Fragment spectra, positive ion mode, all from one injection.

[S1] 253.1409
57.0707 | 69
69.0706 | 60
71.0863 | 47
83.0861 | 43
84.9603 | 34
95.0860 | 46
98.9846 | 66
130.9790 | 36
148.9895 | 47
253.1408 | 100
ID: Low-mass fragments fit 95.0860 C7H11+, 83.0861 C6H11+, 71.0863 C5H11+, 69.0706 C5H9+, 57.0707 C4H9+. Observed at 43.8 min.

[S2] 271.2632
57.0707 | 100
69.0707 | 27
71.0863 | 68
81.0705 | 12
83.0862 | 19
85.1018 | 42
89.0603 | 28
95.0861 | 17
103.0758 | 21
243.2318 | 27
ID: Low-mass fragments fit 103.0758 C5H11O2+, 89.0603 C4H9O2+, 85.1018 C6H13+, 83.0862 C6H11+, 71.0863 C5H11+, 69.0707 C5H9+. Observed at 43.8 min.

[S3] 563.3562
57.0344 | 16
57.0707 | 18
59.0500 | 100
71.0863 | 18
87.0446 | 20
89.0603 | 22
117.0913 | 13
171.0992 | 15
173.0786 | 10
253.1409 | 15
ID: Low-mass fragments fit 117.0913 C6H13O2+, 89.0603 C4H9O2+, 87.0446 C4H7O2+, 71.0863 C5H11+, 59.0500 C3H7O+. Observed at 43.8 min.

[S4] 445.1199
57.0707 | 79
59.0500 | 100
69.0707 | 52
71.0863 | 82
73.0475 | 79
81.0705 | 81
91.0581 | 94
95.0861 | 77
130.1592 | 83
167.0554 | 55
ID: Low-mass fragments fit 130.1592 C8H20N+, 95.0861 C7H11+, 81.0705 C6H9+, 71.0863 C5H11+, 69.0707 C5H9+, 59.0500 C3H7O+. Observed at 43.8 min.

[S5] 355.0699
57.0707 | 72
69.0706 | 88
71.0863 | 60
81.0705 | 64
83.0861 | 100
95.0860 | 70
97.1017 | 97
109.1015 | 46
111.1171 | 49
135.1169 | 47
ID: Low-mass fragments fit 135.1169 C10H15+, 111.1171 C8H15+, 109.1015 C8H13+, 97.1017 C7H13+, 95.0860 C7H11+, 83.0861 C6H11+, 81.0705 C6H9+, 71.0863 C5H11+, 69.0706 C5H9+, 57.0707 C4H9+. Observed at 43.8 min.

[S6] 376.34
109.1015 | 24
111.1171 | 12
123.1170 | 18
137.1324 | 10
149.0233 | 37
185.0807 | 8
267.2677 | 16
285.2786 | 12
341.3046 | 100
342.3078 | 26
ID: Low-mass fragments fit 137.1324 C10H17+, 123.1170 C9H15+, 111.1171 C8H15+, 109.1015 C8H13+. Observed at 43.8 min.

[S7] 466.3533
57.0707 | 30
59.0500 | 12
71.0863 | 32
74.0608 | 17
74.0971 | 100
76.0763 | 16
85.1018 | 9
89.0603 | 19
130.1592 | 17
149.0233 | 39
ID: Low-mass fragments fit 130.1592 C8H20N+, 89.0603 C4H9O2+, 85.1018 C6H13+, 76.0763 C3H10NO+, 74.0971 C4H12N+, 74.0608 C3H8NO+, 71.0863 C5H11+, 59.0500 C3H7O+, 57.0707 C4H9+. Observed at 43.8 min.

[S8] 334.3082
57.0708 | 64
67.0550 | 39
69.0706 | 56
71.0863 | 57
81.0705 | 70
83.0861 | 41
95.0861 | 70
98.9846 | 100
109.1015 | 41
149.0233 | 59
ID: Low-mass fragments fit 109.1015 C8H13+, 95.0861 C7H11+, 83.0861 C6H11+, 81.0705 C6H9+, 71.0863 C5H11+, 69.0706 C5H9+, 67.0550 C5H7+. Observed at 43.8 min.

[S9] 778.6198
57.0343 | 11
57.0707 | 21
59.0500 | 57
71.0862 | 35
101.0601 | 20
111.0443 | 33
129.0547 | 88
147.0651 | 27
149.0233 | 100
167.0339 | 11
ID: Low-mass fragments fit 111.0443 C6H7O2+, 101.0601 C5H9O2+, 71.0862 C5H11+, 59.0500 C3H7O+, 57.0707 C4H9+, 57.0343 C3H5O+. Observed at 43.8 min.

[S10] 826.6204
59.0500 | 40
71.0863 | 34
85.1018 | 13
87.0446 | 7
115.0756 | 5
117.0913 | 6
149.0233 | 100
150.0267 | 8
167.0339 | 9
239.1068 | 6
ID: Low-mass fragments fit 117.0913 C6H13O2+, 115.0756 C6H11O2+, 87.0446 C4H7O2+, 85.1018 C6H13+, 71.0863 C5H11+, 59.0500 C3H7O+. Observed at 43.9 min.

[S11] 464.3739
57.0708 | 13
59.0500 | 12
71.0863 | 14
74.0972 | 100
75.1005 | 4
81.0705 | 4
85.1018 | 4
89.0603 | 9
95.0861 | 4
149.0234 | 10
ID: Low-mass fragments fit 89.0603 C4H9O2+, 74.0972 C4H12N+, 71.0863 C5H11+, 59.0500 C3H7O+. Observed at 43.9 min.

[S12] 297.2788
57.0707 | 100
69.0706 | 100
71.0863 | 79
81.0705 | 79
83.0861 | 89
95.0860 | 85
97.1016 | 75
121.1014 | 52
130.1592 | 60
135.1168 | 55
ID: Low-mass fragments fit 97.1016 C7H13+, 95.0860 C7H11+, 83.0861 C6H11+, 81.0705 C6H9+, 71.0863 C5H11+, 69.0706 C5H9+, 57.0707 C4H9+. Observed at 43.9 min.

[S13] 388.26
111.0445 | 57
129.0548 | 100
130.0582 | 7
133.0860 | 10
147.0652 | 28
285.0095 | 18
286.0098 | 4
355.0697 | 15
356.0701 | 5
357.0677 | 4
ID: Low-mass fragments fit 129.0548 C6H9O3+, 111.0445 C6H7O2+. Observed at 43.9 min.

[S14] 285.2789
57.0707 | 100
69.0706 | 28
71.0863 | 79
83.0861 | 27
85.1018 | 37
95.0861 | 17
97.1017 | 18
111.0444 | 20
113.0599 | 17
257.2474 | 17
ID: Low-mass fragments fit 97.1017 C7H13+, 85.1018 C6H13+, 83.0861 C6H11+, 71.0863 C5H11+, 69.0706 C5H9+. Observed at 43.9 min.

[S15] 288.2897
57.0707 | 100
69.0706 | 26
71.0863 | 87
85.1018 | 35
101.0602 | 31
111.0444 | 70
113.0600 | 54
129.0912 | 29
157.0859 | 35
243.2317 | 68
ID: Low-mass fragments fit 85.1018 C6H13+, 71.0863 C5H11+, 69.0706 C5H9+, 57.0707 C4H9+. Observed at 43.9 min.

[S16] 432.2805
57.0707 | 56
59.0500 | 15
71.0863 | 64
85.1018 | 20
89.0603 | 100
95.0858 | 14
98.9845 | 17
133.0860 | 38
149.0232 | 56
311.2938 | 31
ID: Low-mass fragments fit 95.0858 C7H11+, 89.0603 C4H9O2+, 85.1018 C6H13+, 71.0863 C5H11+, 59.0500 C3H7O+. Observed at 43.9 min.

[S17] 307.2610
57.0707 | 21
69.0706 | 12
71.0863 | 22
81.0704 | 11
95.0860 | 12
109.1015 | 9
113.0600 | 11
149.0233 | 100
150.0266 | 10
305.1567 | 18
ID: Low-mass fragments fit 95.0860 C7H11+, 81.0704 C6H9+, 71.0863 C5H11+, 69.0706 C5H9+, 57.0707 C4H9+. Observed at 43.9 min.

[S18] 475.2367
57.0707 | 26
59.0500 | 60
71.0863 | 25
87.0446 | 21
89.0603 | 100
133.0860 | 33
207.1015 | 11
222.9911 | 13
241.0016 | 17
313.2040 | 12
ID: Low-mass fragments fit 89.0603 C4H9O2+, 87.0446 C4H7O2+, 71.0863 C5H11+, 59.0500 C3H7O+. Observed at 43.9 min.

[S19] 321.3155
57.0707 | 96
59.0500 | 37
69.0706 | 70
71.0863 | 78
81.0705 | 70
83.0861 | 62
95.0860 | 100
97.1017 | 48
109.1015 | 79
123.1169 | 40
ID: Low-mass fragments fit 123.1169 C9H15+, 109.1015 C8H13+, 97.1017 C7H13+, 95.0860 C7H11+, 83.0861 C6H11+, 81.0705 C6H9+, 71.0863 C5H11+, 69.0706 C5H9+, 59.0500 C3H7O+, 57.0707 C4H9+. Observed at 43.9 min.

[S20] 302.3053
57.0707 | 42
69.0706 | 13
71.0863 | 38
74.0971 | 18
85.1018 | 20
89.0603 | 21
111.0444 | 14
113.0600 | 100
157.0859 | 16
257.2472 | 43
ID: Low-mass fragments fit 89.0603 C4H9O2+, 85.1018 C6H13+, 74.0971 C4H12N+, 71.0863 C5H11+, 69.0706 C5H9+, 57.0707 C4H9+. Observed at 44.0 min.

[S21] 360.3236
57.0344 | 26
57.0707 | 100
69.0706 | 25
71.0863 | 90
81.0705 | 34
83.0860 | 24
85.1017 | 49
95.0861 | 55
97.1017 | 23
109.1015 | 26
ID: Low-mass fragments fit 109.1015 C8H13+, 97.1017 C7H13+, 95.0861 C7H11+, 85.1017 C6H13+, 83.0860 C6H11+, 81.0705 C6H9+, 71.0863 C5H11+, 69.0706 C5H9+. Observed at 44.0 min.

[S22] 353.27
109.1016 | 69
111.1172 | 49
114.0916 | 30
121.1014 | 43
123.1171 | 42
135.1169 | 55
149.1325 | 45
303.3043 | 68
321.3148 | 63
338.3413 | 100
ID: Low-mass fragments fit 149.1325 C11H17+, 135.1169 C10H15+, 123.1171 C9H15+, 121.1014 C9H13+, 114.0916 C6H12NO+, 111.1172 C8H15+, 109.1016 C8H13+. Observed at 44.0 min.

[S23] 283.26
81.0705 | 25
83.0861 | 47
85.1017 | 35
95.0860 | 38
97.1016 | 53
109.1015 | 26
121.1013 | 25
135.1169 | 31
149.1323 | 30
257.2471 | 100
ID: Low-mass fragments fit 83.0861 C6H11+, 81.0705 C6H9+. Observed at 44.0 min.

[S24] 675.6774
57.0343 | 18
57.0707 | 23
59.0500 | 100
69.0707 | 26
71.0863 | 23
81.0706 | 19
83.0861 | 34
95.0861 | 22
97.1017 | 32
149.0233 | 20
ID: Low-mass fragments fit 97.1017 C7H13+, 95.0861 C7H11+, 83.0861 C6H11+, 81.0706 C6H9+, 71.0863 C5H11+, 69.0707 C5H9+, 59.0500 C3H7O+, 57.0707 C4H9+, 57.0343 C3H5O+. Observed at 44.0 min.

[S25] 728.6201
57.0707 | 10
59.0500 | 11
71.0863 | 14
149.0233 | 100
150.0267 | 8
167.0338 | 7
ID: Low-mass fragments fit 71.0863 C5H11+, 59.0500 C3H7O+, 57.0707 C4H9+. Observed at 44.0 min.

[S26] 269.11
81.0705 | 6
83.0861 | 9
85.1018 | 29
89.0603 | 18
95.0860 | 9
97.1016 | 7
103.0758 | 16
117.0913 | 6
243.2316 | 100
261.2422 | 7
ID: Low-mass fragments fit 117.0913 C6H13O2+, 103.0758 C5H11O2+, 89.0603 C4H9O2+, 85.1018 C6H13+, 83.0861 C6H11+, 81.0705 C6H9+. Observed at 44.0 min.

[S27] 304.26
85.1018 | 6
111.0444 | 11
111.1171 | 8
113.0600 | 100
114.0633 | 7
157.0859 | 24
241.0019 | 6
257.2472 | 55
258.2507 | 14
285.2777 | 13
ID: Low-mass fragments fit 111.1171 C8H15+, 85.1018 C6H13+. Observed at 44.0 min.

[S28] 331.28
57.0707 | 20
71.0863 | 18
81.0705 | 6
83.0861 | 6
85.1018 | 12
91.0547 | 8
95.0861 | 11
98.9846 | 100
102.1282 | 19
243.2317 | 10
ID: Low-mass fragments fit 102.1282 C6H16N+, 95.0861 C7H11+, 91.0547 C7H7+, 85.1018 C6H13+, 83.0861 C6H11+, 81.0705 C6H9+, 71.0863 C5H11+, 57.0707 C4H9+. Observed at 44.1 min.

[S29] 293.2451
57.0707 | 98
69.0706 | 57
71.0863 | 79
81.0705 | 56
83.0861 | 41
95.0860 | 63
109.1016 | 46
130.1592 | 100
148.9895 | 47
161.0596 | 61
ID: Low-mass fragments fit 130.1592 C8H20N+, 83.0861 C6H11+, 81.0705 C6H9+, 71.0863 C5H11+, 69.0706 C5H9+, 57.0707 C4H9+. Observed at 44.1 min.

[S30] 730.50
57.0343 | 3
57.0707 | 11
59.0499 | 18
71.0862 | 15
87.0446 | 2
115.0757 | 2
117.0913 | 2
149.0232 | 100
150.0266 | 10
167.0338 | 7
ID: Low-mass fragments fit 71.0862 C5H11+, 59.0499 C3H7O+, 57.0707 C4H9+. Observed at 44.1 min.

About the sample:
Organism or sample type: Theonella swinhoei
Acquired on: Q Exactive
Preparation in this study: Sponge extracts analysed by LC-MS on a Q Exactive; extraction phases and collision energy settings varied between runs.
Dataset: Theonella swinhoei (white chemotype)
